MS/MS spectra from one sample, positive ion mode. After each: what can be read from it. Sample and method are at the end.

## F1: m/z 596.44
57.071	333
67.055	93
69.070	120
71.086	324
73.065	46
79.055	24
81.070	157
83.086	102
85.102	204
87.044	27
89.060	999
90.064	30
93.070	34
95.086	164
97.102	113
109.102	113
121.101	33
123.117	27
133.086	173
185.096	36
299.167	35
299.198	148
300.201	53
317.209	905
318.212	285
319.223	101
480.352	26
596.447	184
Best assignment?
Fragments with one fitting formula: 133.086 C6H13O3+, 109.102 C8H13+, 97.102 C7H13+, 95.086 C7H11+, 89.060 C4H9O2+, 85.102 C6H13+, 83.086 C6H11+, 81.070 C6H9+, 71.086 C5H11+, 69.070 C5H9+, 67.055 C5H7+. Elutes at 494 s.

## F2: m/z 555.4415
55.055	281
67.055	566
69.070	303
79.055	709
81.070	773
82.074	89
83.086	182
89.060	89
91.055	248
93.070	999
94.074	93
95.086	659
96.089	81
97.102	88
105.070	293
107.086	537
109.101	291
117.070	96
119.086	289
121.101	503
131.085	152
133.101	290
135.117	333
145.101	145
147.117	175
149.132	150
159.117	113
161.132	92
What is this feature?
Fragments with one fitting formula: 159.117 C12H15+, 149.132 C11H17+, 147.117 C11H15+, 145.101 C11H13+, 135.117 C10H15+, 133.101 C10H13+, 131.085 C10H11+, 121.101 C9H13+, 119.086 C9H11+, 117.070 C9H9+, 109.101 C8H13+, 107.086 C8H11+, 105.070 C8H9+, 97.102 C7H13+, 95.086 C7H11+, 93.070 C7H9+, 91.055 C7H7+, 89.060 C4H9O2+, 83.086 C6H11+, 81.070 C6H9+, 79.055 C6H7+, 69.070 C5H9+, 67.055 C5H7+, 55.055 C4H7+. Elutes at 495 s.

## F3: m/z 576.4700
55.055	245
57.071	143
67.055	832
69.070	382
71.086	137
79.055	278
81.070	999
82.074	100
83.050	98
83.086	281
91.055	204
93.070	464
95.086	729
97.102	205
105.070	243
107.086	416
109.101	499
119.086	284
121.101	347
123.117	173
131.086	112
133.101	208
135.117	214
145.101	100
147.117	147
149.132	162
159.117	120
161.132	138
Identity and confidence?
Ion formula probably C36H63O5+. Elutes at 495 s.

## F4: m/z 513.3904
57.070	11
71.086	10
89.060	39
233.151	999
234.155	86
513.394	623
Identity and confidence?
No annotation. Elutes at 496 s.

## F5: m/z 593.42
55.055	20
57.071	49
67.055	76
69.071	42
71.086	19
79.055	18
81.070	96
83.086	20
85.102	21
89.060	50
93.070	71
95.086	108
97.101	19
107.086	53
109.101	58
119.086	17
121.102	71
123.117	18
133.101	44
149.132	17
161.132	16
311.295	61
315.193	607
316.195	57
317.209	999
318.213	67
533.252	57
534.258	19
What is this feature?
Fragments with one fitting formula: 121.102 C9H13+, 109.101 C8H13+, 107.086 C8H11+, 95.086 C7H11+, 93.070 C7H9+, 89.060 C4H9O2+, 81.070 C6H9+, 67.055 C5H7+. Elutes at 497 s.

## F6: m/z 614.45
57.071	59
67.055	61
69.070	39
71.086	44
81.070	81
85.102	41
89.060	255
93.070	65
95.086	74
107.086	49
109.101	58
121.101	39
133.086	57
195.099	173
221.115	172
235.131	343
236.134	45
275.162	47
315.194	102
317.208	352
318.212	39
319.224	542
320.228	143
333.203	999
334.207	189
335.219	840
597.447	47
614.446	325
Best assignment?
Fragments with one fitting formula: 133.086 C6H13O3+, 109.101 C8H13+, 95.086 C7H11+, 93.070 C7H9+, 89.060 C4H9O2+, 81.070 C6H9+, 67.055 C5H7+, 57.071 C4H9+. Elutes at 497 s.

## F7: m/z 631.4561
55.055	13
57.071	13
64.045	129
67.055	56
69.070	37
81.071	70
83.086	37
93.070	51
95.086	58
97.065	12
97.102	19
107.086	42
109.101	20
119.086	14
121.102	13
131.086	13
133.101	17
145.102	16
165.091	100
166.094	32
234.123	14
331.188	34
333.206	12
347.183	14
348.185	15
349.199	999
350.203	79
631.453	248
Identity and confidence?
Fragments with one fitting formula: 95.086 C7H11+, 93.070 C7H9+, 81.071 C6H9+, 67.055 C5H7+. Elutes at 497 s.

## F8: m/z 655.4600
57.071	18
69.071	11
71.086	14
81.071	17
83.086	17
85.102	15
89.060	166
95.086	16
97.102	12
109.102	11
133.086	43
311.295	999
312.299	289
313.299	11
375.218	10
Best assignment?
Fragments with one fitting formula: 89.060 C4H9O2+. Elutes at 498 s.

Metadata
Source: Euphorbiaceae
Mass spectrometer: Q-Exactive Plus
Preparation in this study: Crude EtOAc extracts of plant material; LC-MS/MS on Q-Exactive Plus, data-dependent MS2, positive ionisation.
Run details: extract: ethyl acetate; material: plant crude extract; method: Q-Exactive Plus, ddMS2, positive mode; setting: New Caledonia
Dataset: New Caledonian Euphorbiaceae part2
